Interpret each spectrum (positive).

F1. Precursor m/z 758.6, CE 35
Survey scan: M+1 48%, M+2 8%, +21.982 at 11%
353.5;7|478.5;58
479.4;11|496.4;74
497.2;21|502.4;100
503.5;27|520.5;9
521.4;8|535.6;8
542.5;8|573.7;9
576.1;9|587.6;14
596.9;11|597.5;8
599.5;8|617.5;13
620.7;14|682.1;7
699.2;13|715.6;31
Best ion formula, uncertain: C42H81NO8P+. This spectrum alone may not be enough to confirm it. tR 41.0 min.

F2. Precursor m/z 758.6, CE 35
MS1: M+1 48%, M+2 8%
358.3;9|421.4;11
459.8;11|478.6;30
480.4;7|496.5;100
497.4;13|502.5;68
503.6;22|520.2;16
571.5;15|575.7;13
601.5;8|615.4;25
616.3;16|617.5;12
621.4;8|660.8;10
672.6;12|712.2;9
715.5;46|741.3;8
Best ion formula, uncertain: C42H81NO8P+. This spectrum alone may not be enough to confirm it. tR 41.1 min.

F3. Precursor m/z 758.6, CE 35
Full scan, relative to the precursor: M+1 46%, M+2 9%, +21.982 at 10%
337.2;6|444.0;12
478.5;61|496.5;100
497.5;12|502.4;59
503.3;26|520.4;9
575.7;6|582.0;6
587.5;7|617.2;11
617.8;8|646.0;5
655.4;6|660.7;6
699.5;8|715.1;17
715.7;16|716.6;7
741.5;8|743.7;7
Best ion formula, uncertain: C42H81NO8P+. This spectrum alone may not be enough to confirm it. tR 41.1 min.

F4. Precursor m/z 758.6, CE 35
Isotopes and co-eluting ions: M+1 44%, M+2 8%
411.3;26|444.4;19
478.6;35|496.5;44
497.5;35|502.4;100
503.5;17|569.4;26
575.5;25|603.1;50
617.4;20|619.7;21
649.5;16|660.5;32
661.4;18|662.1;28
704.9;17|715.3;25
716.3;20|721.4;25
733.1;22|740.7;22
Best ion formula, uncertain: C42H81NO8P+. This spectrum alone may not be enough to confirm it. tR 41.2 min.

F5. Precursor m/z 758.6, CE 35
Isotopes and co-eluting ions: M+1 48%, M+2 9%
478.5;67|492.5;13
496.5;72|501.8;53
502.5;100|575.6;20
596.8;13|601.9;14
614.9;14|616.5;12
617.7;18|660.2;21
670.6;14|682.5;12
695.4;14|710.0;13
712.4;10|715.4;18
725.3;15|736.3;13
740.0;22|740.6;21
Best ion formula, uncertain: C42H81NO8P+. This spectrum alone may not be enough to confirm it. tR 41.2 min.

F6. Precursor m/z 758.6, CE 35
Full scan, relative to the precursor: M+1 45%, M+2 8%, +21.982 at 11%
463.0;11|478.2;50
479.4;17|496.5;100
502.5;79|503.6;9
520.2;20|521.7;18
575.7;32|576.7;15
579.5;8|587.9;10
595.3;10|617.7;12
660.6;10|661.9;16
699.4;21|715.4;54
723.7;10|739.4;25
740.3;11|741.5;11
Best ion formula, uncertain: C42H81NO8P+. This spectrum alone may not be enough to confirm it. tR 41.1 min.

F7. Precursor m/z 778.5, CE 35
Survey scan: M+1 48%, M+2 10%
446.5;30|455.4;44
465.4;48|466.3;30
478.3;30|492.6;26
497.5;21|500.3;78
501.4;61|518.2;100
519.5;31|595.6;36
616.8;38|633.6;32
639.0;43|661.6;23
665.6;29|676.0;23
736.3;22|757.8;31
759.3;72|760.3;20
Best ion formula, uncertain: C44H77NO8P+. This spectrum alone may not be enough to confirm it. tR 41.2 min.

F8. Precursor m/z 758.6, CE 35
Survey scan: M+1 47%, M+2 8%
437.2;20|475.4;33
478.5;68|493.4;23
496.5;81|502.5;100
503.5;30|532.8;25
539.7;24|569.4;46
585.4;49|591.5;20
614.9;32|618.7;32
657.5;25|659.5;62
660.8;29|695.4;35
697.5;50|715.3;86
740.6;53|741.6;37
Best ion formula, uncertain: C42H81NO8P+. This spectrum alone may not be enough to confirm it. tR 41.2 min.

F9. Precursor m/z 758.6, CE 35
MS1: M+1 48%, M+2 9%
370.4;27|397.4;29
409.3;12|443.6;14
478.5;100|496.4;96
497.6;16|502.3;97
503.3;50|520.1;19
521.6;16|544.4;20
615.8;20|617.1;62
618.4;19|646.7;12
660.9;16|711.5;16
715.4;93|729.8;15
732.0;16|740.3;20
Best ion formula, uncertain: C42H81NO8P+. This spectrum alone may not be enough to confirm it. tR 41.2 min.

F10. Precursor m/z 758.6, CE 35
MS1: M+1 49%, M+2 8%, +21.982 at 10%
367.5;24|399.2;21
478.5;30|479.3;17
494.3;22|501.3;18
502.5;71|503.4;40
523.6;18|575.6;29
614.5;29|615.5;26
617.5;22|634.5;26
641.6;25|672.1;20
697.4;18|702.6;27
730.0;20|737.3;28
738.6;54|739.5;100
Best ion formula, uncertain: C42H81NO8P+. This spectrum alone may not be enough to confirm it. tR 41.3 min.

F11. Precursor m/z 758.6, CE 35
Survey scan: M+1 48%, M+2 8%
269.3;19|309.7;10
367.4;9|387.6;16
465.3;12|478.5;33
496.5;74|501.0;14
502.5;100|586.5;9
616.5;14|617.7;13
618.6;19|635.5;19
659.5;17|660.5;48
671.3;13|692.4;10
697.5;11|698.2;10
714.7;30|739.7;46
Best ion formula, uncertain: C42H81NO8P+. This spectrum alone may not be enough to confirm it. tR 41.1 min.

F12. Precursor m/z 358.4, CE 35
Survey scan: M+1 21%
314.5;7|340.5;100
Best ion formula, uncertain: C22H48NO2+. This spectrum alone may not be enough to confirm it. tR 41.1 min.

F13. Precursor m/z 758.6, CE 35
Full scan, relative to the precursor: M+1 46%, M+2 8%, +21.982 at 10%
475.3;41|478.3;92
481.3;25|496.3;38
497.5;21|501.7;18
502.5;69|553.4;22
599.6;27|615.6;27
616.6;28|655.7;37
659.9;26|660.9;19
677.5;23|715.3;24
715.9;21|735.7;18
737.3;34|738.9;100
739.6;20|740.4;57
Best ion formula, uncertain: C42H81NO8P+. This spectrum alone may not be enough to confirm it. tR 41.2 min.

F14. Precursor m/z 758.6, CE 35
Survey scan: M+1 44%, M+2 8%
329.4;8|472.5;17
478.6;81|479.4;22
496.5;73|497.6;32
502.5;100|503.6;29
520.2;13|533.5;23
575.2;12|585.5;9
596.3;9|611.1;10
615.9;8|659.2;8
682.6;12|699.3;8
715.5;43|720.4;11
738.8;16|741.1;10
Best ion formula, uncertain: C42H81NO8P+. This spectrum alone may not be enough to confirm it. tR 41.3 min.

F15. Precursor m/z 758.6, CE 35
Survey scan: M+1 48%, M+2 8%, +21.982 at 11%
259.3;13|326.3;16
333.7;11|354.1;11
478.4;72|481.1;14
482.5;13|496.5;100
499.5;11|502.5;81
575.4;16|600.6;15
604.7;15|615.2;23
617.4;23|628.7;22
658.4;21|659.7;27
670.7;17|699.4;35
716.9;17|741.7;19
Best ion formula, uncertain: C42H81NO8P+. This spectrum alone may not be enough to confirm it. tR 41.0 min.

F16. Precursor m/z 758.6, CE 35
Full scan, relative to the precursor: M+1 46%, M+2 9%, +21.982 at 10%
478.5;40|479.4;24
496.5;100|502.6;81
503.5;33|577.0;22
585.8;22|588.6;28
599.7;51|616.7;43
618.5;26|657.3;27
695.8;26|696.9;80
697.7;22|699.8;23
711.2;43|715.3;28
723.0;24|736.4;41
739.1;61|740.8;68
Best ion formula, uncertain: C42H81NO8P+. This spectrum alone may not be enough to confirm it. tR 41.1 min.

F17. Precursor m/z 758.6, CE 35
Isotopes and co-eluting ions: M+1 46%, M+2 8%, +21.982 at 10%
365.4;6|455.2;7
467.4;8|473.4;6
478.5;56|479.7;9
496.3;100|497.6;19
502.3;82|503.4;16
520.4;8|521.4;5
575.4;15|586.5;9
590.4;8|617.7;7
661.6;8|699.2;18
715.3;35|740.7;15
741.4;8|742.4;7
Best ion formula, uncertain: C42H81NO8P+. This spectrum alone may not be enough to confirm it. tR 41.2 min.

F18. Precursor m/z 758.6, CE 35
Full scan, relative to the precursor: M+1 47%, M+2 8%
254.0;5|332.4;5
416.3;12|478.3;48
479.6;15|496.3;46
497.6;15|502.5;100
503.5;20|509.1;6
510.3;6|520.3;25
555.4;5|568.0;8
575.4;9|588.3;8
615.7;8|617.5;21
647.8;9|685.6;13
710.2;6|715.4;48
Best ion formula, uncertain: C42H81NO8P+. This spectrum alone may not be enough to confirm it. tR 41.2 min.

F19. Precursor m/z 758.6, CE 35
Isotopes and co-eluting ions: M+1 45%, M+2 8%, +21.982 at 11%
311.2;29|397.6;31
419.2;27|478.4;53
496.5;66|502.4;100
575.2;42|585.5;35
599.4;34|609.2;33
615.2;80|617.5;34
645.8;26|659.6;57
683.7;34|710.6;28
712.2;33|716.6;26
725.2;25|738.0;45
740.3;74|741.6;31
Best ion formula, uncertain: C42H81NO8P+. This spectrum alone may not be enough to confirm it. tR 41.1 min.

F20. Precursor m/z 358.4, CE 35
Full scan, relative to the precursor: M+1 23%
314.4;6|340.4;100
Best ion formula, uncertain: C22H48NO2+. This spectrum alone may not be enough to confirm it. tR 41.1 min.

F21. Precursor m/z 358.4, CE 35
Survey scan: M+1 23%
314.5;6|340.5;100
Best ion formula, uncertain: C22H48NO2+. This spectrum alone may not be enough to confirm it. tR 41.0 min.

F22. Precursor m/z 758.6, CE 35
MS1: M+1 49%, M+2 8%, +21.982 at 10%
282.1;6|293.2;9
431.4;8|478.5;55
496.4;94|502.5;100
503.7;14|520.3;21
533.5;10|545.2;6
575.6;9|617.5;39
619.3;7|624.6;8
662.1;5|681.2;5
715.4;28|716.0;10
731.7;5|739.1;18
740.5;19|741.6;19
Best ion formula, uncertain: C42H81NO8P+. This spectrum alone may not be enough to confirm it. tR 41.3 min.

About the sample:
Listed for the study as a whole: Medicago truncatula, blank sample
Instrument: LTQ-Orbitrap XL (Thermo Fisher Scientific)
This injection: organism: Medicago truncatula; cultivar: Jemalong A17; tissue: shoot; treatment: 18O-labeled
Study: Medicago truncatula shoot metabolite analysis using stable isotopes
